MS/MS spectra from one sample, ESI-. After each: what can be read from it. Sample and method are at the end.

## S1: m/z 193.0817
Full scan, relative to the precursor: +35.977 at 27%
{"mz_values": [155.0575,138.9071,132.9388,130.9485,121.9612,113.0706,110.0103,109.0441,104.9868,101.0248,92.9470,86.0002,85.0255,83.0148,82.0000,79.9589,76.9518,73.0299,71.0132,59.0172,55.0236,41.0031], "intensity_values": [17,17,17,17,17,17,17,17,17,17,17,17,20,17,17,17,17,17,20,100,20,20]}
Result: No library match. No formula scored well. Small ions: 73.0299 C3H5O2-, 71.0132 C3H3O2-, 41.0031 C2HO-. Eluted at 183 s.

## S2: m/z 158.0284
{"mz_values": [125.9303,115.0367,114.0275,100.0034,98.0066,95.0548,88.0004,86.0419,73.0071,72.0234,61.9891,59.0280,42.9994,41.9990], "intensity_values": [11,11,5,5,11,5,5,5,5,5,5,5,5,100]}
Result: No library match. Candidate ion formulas, none certain: C6H8NO2S- (score 0.42, explains 42%). Eluted at 177 s.

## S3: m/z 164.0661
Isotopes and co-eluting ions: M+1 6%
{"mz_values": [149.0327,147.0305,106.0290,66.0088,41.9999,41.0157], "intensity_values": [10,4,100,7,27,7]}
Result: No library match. Candidate ion formulas, none certain: C4H10N3O4- (score 0.17, explains 67%). Eluted at 173 s.

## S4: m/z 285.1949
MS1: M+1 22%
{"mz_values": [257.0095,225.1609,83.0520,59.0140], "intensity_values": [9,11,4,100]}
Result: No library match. Candidate ion formulas, none certain: C13H25N4O3- (score 0.08, explains 41%). Small ions: 59.0140 C2H3O2-. Eluted at 181 s.

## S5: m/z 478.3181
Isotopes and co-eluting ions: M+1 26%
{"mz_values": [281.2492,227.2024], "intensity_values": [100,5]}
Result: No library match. Candidate ion formulas, none certain: C24H48NO6S- (score 0.35, explains 100%). Eluted at 175 s.

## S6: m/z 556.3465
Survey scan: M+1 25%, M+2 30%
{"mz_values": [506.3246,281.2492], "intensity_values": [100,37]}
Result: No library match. Candidate ion formulas, none certain: C27H56ClNO6P- (score 0.10, explains 100%). Eluted at 174 s.

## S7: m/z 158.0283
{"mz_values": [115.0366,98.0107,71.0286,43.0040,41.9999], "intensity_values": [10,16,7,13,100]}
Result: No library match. Candidate ion formulas, none certain: C6H8NO2S- (score 0.42, explains 41%). Eluted at 175 s.

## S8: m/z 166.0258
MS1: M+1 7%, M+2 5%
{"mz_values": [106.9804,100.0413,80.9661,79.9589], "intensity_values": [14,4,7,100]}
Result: Reads as inorganic or metal-containing ion. (p = 0.80). Eluted at 174 s.

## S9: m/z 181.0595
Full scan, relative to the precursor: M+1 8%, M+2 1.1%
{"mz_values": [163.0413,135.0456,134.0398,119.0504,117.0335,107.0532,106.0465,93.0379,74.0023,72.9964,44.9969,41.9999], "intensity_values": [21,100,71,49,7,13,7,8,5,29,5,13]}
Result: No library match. Candidate ion formulas, none certain: C8H9N2O3- (score 0.74, explains 50%). If right, neutral C8H10N2O3, [M-H]-. Under C8H9N2O3-: peaks explained: 44.9969 CHO2-, 41.9999 CNO-. Eluted at 179 s.

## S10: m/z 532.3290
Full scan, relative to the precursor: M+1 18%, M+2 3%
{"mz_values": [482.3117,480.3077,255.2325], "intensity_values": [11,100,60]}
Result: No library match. Candidate ion formulas, none certain: C27H50NO7S- (score 0.40, explains 95%); C27H52NO5P2- (score 0.09, explains 100%). Eluted at 176 s.

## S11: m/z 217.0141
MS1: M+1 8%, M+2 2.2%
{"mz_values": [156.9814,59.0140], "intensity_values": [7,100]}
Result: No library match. Candidate ion formulas, none certain: C5H6N4O4P- (score 0.08, explains 76%). Small ions: 59.0140 C2H3O2-. Eluted at 183 s.

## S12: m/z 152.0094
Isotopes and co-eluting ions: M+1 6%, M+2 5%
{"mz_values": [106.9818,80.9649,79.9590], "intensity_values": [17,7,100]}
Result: Reads as inorganic or metal-containing ion. (p = 0.80). Eluted at 177 s.

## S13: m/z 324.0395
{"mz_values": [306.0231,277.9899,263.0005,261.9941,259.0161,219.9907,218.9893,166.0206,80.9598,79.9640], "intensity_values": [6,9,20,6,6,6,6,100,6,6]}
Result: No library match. No formula scored well. Eluted at 175 s.

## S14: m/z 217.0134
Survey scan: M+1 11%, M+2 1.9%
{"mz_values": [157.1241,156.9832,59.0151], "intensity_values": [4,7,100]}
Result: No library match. Candidate ion formulas, none certain: C5H6N4O4P- (score 0.11, explains 59%). Small ions: 59.0151 C2H3O2-. Eluted at 181 s.

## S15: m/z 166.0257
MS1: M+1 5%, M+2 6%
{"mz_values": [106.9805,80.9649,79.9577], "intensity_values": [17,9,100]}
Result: Reads as inorganic or metal-containing ion. (p = 0.80). Eluted at 180 s.

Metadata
Organism: Haliotis discus hannai
Acquired on: ABI Sciex 5600 TripleTOF
Preparation in this study: Hepatopancreas of three pooled abalones ground in liquid nitrogen, extracted with methanol:acetonitrile:water 2:2:1, dried and reconstituted; HILIC UHPLC (BEH Amide) on TripleTOF 6600, positive and negative mode.
Treatment: 31 °C acute heat for 3 hours
Acclimation: 30 °C for 62 days
Method: negative ion mode, HILIC
Material: hepatopancreas
Run details: heat exposure: group H exposure to 31°C for 3hours
Dataset: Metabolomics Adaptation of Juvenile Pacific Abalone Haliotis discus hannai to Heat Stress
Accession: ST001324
